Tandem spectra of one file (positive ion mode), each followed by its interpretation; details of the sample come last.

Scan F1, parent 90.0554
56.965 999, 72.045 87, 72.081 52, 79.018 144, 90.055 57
Tentative composition C3H8NO2+. Much of the strong signal is not assigned to this ion. RT = 5.2 min

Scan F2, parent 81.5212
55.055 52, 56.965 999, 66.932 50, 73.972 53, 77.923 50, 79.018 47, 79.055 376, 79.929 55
No confident formula. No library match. RT = 5.2 min

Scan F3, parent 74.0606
56.050 309 (C3H6N+ loss of H2O), 57.034 122 (C3H5O+ loss of NH3), 57.071 86, 74.061 999 (precursor)
Tentative composition C3H8NO+. Confidence 0.89. RT = 5.2 min.
Structure candidates for C3H7NO [M+H]+, most likely first: 2-aminoprop-2-en-1-ol, C=C(N)CO (0.15) | N-Methylacetamide, CNC(C)=O (0.11) | Propanamide, CCC(N)=O (0.09) | 3-aminoprop-2-en-1-ol, NC=CCO (0.08) | Aminoacetone, CC(=O)CN (0.07) | not listed (0.50)

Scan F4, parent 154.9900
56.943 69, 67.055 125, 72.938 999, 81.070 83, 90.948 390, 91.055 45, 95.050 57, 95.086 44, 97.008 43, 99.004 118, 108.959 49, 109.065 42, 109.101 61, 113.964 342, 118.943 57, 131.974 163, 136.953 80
Likely iron adduct ion: FeC4H7N2O+. Confidence 0.97. RT = 5.2 min

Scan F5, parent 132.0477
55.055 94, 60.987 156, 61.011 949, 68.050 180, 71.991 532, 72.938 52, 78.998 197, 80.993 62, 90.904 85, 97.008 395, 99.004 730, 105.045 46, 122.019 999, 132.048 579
Tentative composition C5H10NOS+. May be an in-source fragment. RT = 5.2 min

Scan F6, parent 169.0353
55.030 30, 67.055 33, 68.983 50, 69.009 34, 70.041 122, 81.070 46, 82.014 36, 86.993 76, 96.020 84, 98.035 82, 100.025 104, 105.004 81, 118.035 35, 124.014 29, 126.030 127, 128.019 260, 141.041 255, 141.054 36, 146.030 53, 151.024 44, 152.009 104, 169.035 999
Composition C5H5N4O3+; not identified further. RT = 5.2 min

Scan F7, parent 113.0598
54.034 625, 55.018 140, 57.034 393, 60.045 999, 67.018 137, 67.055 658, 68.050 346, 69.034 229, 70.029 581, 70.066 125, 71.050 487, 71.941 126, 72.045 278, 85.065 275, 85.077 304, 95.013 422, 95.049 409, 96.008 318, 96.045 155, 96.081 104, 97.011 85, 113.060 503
Mass differences fit H2O to 95.049, CO to 85.065, C2H2O to 71.050, CH2O2 to 67.055. Low-mass fragments fit 95.049 C6H7O+, 85.065 C5H9O+, 72.045 C3H6NO+, 71.050 C4H7O+, 70.029 C3H4NO+, 69.034 C4H5O+, 68.050 C4H6N+, 67.055 C5H7+, 67.018 C4H3O+, 57.034 C3H5O+, 55.018 C3H3O+, 54.034 C3H4N+. No confident formula. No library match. RT = 5.2 min

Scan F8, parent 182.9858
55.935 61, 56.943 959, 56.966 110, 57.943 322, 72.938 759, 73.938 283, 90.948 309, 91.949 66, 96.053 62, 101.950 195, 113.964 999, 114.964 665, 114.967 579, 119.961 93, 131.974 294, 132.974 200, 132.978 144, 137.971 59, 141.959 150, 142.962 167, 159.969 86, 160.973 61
Likely inorganic or metal-containing ion. Confidence 0.80. RT = 5.2 min

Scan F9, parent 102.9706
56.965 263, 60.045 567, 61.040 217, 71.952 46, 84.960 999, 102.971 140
Likely calcium adduct ion: CaC2H2NNa+. Confidence 0.59. RT = 5.2 min

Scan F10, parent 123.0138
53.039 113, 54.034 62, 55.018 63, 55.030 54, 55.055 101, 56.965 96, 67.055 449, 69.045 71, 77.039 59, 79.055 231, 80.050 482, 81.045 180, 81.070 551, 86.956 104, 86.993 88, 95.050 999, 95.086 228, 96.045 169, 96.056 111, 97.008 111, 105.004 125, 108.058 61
Mass differences fit H2O to 105.004. Low-mass fragments fit 77.039 C6H5+. No confident formula. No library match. RT = 5.3 min

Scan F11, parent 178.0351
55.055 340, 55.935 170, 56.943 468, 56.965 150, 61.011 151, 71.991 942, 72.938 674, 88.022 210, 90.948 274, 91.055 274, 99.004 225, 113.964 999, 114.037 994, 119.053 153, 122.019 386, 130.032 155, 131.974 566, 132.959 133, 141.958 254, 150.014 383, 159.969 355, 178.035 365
Composition C6H12NOS2+; not identified further. Much of the strong signal is not assigned to this ion. RT = 5.3 min

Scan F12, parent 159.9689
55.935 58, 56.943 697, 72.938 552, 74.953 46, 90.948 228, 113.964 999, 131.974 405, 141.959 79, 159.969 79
Likely inorganic or metal-containing ion. Confidence 0.80. RT = 5.3 min

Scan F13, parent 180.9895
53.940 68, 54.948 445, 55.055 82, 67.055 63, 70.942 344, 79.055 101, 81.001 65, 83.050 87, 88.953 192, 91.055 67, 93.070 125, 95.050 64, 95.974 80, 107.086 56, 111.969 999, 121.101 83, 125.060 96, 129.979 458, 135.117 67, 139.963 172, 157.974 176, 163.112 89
No confident formula. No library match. RT = 5.3 min

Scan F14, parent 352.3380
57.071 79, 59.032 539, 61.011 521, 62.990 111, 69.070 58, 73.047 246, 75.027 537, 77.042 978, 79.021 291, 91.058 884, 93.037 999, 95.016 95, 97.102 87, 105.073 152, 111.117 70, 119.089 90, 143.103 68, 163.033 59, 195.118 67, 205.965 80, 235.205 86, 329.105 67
Low-mass fragments fit 111.117 C8H15+, 97.102 C7H13+, 69.070 C5H9+, 57.071 C4H9+. No confident formula. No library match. RT = 5.3 min

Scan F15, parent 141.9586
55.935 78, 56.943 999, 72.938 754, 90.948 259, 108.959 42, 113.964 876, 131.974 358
Likely inorganic or metal-containing ion. Confidence 0.80. RT = 5.3 min

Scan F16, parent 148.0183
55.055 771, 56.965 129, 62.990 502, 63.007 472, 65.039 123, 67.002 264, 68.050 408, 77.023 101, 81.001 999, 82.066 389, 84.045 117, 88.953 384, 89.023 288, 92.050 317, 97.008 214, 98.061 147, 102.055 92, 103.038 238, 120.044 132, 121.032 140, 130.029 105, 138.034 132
Low-mass fragments fit 84.045 C4H6NO+, 68.050 C4H6N+, 65.039 C5H5+, 55.055 C4H7+. No confident formula. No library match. RT = 5.3 min

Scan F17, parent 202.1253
55.055 157 (C4H7+ loss of C6H13NOS), 56.965 110, 65.006 146 (CH5OS+ loss of C9H15N), 67.055 170 (C5H7+ loss of C5H13NOS), 69.070 92 (C5H9+ loss of C5H11NOS), 79.055 222 (C6H7+ loss of C4H13NOS), 81.070 102 (C6H9+ loss of C4H11NOS), 82.066 201 (C5H8N+ loss of C5H12OS), 84.960 97, 91.055 65 (C7H7+ loss of C3H13NOS), 93.070 352 (C7H9+ loss of C3H11NOS), 95.086 117 (C7H11+ loss of C3H9NOS), 96.081 203 (C6H10N+ loss of C4H10OS), 101.950 90, 114.956 79, 119.961 64, 121.101 58 (C9H13+ loss of CH7NOS), 137.971 59, 138.128 471 (C9H16N+ loss of CH4OS), 156.975 76, 178.977 123, 202.126 999 (precursor)
[M+H]+ of C10H19NOS; probably 9-methanesulfinylnonanenitrile, C[S+]([O-])CCCCCCCCC#N or a near isomer. Confidence 0.77. RT = 5.3 min.
Structure candidates for C10H19NOS [M+H]+, most likely first: 9-methanesulfinylnonanenitrile, C[S+]([O-])CCCCCCCCC#N (0.35) | not listed (0.65)

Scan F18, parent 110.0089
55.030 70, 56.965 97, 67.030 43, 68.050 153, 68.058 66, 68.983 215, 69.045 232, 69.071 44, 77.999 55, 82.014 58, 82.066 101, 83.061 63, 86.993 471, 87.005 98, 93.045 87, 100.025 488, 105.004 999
Likely magnesium adduct ion: MgC3H4NO2+. Confidence 0.83. RT = 5.3 min

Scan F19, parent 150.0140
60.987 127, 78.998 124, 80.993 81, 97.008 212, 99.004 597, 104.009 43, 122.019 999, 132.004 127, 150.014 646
Mass differences fit H2O to 132.004, CO to 122.019. No confident formula. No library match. RT = 5.4 min

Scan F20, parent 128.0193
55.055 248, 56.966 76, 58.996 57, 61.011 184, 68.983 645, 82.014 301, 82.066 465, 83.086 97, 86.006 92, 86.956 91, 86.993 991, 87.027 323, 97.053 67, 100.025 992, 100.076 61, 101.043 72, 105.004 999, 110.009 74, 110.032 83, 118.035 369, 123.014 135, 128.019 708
Likely magnesium adduct ion: MgC3H6NO3+. Confidence 0.87. RT = 5.4 min

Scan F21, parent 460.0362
101.009 106, 119.019 193, 131.019 132, 140.056 167 (C3H10NO5+), 142.071 76, 158.066 96, 168.045 102, 184.040 86, 186.043 330 (C4H12NO5S+), 204.054 587, 217.038 124 (C5H13O7S+), 218.028 865, 220.049 118, 236.026 157, 244.049 116 (C6H14NO7S+), 256.049 80 (C7H14NO7S+), 262.059 999 (C6H16NO8S+ loss of C6H7NaO2S2), 278.036 84 (C6H16NO7S2+ loss of C6H7NaO3S), 346.080 92 (C10H20NO10S+ loss of C2H3NaS2), 362.057 97 (C10H20NO9S2+ loss of C2H3NaOS), 364.090 88, 380.081 503 (C12H23NNaO7S2+ loss of SO3)
[M+Na]+ of C12H23NO10S3; probably Glucoraphanin, C[S+]([O-])CCCCC(=NOS(=O)(=O)O)SC1OC(CO)C(O)C(O)C1O or a near isomer. Confidence 0.75. RT = 5.4 min.
Structure candidates for C12H23NO10S3 [M+Na]+, most likely first: Glucoraphanin, C[S+]([O-])CCCCC(=NOS(=O)(=O)O)SC1OC(CO)C(O)C(O)C1O (0.26) | not listed (0.74)

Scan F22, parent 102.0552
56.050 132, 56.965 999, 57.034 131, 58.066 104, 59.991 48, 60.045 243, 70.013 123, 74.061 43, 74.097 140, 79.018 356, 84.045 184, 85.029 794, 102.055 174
Tentative composition C4H8NO2+. RT = 5.4 min

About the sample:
Source: Arabidopsis thaliana
Acquired on: Q Exactive
Study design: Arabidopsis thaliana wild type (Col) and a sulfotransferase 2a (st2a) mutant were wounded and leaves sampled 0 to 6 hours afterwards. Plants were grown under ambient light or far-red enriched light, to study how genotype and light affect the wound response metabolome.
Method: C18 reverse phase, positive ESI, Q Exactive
Setting: far-red enriched light
Time: 1 h after wounding
Extract: methanol-water (1:1)
Material: leaves
Genotype: sulfotransferase 2a mutant
Treatment: wounding
Dataset: Athaliana WT mutant 0-6h positive mode
Repository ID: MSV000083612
